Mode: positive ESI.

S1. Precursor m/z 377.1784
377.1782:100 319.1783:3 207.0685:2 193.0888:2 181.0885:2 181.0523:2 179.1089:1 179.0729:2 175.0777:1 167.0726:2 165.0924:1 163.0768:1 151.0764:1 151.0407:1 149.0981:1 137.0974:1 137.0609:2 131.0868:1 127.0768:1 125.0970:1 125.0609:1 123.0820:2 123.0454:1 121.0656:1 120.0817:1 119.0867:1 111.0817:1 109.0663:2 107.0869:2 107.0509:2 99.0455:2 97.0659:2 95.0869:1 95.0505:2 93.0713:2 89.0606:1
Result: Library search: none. Formula: undetermined. Fragments with one fitting formula: 125.0970 C8H13O+, 121.0656 C8H9O+. Observed at 2.2 min.

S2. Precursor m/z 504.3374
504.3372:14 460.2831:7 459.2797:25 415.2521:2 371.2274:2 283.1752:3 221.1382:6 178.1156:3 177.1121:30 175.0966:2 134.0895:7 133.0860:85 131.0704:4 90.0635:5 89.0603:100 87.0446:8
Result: [M+NH4]+ of C22H46O11; best candidate, uncertain: CCOCCOCCOCCOCCOCCOCCOCCOCCOCCOCCO. Likely class: Organooxygen compounds. Confidence 0.64. Observed at 2.3 min.
Peak formulas, by exact mass: 87.0446: C4H7O2+ | 89.0603: C4H9O2+ | 177.1121: C8H17O4+ | 221.1382: C10H21O5+ | 459.2797: C20H43O11+ (C2H7N lost) | 504.3372: C22H50NO11+ (precursor)
Chance of each structure for C22H46O11 [M+NH4]+: 64% CCOCCOCCOCCOCCOCCOCCOCCOCCOCCOCCO | 3% OCCOCCOCCOCCOCCCCOCCOCCOCCOCCOCCO | 33% none of these

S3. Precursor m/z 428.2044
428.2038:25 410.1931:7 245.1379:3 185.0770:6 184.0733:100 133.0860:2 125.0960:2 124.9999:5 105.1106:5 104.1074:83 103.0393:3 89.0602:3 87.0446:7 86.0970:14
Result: Probably LPC 9:1;O2, C17H34NO9P, as [M+H]+. Confidence 0.77. Observed at 2.3 min.
Peak formulas, by exact mass: 86.0970: C5H12N+ | 87.0446: C4H7O2+ | 104.1074: C5H14NO+ | 124.9999: C2H6O4P+ | 184.0733: C5H15NO4P+ | 410.1931: C17H33NO8P+ (H2O lost) | 428.2038: C17H35NO9P+ (precursor)

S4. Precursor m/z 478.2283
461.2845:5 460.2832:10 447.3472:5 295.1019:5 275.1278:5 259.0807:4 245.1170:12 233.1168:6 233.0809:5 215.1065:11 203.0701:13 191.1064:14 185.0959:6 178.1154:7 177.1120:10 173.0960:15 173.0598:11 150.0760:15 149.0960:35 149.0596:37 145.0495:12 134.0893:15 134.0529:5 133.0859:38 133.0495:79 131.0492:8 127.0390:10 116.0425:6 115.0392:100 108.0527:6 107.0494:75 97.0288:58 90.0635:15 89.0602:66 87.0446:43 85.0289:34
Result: Tentatively CC(CCc1ccc(O)cc1)OC1OC(COC2OCC(O)(CO)C2O)C(O)C(O)C1O or a related isomer (C21H32O11, [M+NH4]+). Confidence 0.62. Observed at 2.2 min.
Peak formulas, by exact mass: 85.0289: C4H5O2+ | 87.0446: C4H7O2+ | 89.0602: C4H9O2+ | 97.0288: C5H5O2+ | 107.0494: C7H7O+ | 115.0392: C5H7O3+ | 127.0390: C6H7O3+ | 131.0492: C9H7O+ | 133.0495: C5H9O4+ | 145.0495: C6H9O4+ | 149.0596: C9H9O2+ | 149.0960: C10H13O+ | 150.0760: C5H12NO4+ | 173.0598: C11H9O2+ | 173.0960: C12H13O+ | 177.1120: C8H17O4+ | 185.0959: C13H13O+ | 191.1064: C12H15O2+ | 203.0701: C12H11O3+ | 215.1065: C14H15O2+ | 233.0809: C13H13O4+ | 233.1168: C14H17O3+ | 245.1170: C15H17O3+ | 259.0807: C11H15O7+ | 295.1019: C11H19O9+ (C10H17NO2 lost)
Chance of each structure for C21H32O11 [M+NH4]+: 62% CC(CCc1ccc(O)cc1)OC1OC(COC2OCC(O)(CO)C2O)C(O)C(O)C1O | 6% CC(CCc1ccc(O)cc1)OC1OC(COC2OC(CO)C(O)C2O)C(O)C(O)C1O | 3% CC(CCc1ccc(O)cc1)OC1OC(COC2OCC(O)C(O)C2O)C(O)C(O)C1O | 29% none of these

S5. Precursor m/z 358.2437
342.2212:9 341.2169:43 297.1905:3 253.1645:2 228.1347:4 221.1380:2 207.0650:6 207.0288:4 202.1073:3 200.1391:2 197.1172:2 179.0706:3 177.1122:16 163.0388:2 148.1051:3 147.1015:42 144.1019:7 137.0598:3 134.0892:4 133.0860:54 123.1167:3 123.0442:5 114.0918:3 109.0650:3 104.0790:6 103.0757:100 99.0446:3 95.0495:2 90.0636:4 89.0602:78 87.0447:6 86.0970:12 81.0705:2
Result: Likely COCCOCCOCCOCCOCCOCCOCCO (C15H32O8, [M+NH4]+). Likely class: Organooxygen compounds. Confidence 0.75. Observed at 2.2 min.
Peak formulas, by exact mass: 87.0447: C4H7O2+ | 89.0602: C4H9O2+ | 103.0757: C5H11O2+ | 123.0442: C7H7O2+ | 147.1015: C7H15O3+ | 177.1122: C8H17O4+ (C7H19NO4 lost) | 341.2169: C15H33O8+ (NH3 lost)
Chance of each structure for C15H32O8 [M+NH4]+: 75% COCCOCCOCCOCCOCCOCCOCCO | 25% none of these

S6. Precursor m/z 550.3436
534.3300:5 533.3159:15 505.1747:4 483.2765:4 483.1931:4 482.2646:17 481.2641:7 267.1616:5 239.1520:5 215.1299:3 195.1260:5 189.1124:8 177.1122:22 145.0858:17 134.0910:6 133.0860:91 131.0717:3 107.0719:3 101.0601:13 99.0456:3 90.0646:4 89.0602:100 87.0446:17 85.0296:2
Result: Tentatively OCCOCCOCCOCC(COCCOCCO)(COCCOCCO)COCCOCCO or a related isomer (C23H48O13, [M+NH4]+). Confidence 0.51. Observed at 2.3 min.
Peak formulas, by exact mass: 87.0446: C4H7O2+ | 89.0602: C4H9O2+ | 101.0601: C5H9O2+ | 145.0858: C7H13O3+ | 177.1122: C8H17O4+ | 189.1124: C9H17O4+ | 533.3159: C23H49O13+ (NH3 lost)

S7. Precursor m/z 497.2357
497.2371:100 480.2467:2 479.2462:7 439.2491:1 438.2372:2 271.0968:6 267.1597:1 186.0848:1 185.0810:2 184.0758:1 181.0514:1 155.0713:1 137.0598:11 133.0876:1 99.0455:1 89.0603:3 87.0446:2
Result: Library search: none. Formula: undetermined. Fragments with one fitting formula: 89.0603 C4H9O2+, 87.0446 C4H7O2+. Observed at 2.3 min.

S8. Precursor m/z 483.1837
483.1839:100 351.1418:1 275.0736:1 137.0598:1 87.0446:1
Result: Ion C21H32NaO11+, likely [M+Na]+ of C21H32O11; structure open. This scan alone may not settle the call. Confidence 0.91. Observed at 2.2 min.
Peak formulas, by exact mass: 87.0446: C4H7O2+ | 137.0598: C8H9O2+ | 275.0736: C9H16NaO8+ | 351.1418: C16H24NaO7+ (C5H8O4 lost) | 483.1839: C21H32NaO11+ (precursor)

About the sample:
Sample origin: Homo sapiens
Instrument: Q Exactive
Preparation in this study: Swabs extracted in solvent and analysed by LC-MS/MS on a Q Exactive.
Material: skin swab
Area: right
Study: MS Group 3 through 3
MassIVE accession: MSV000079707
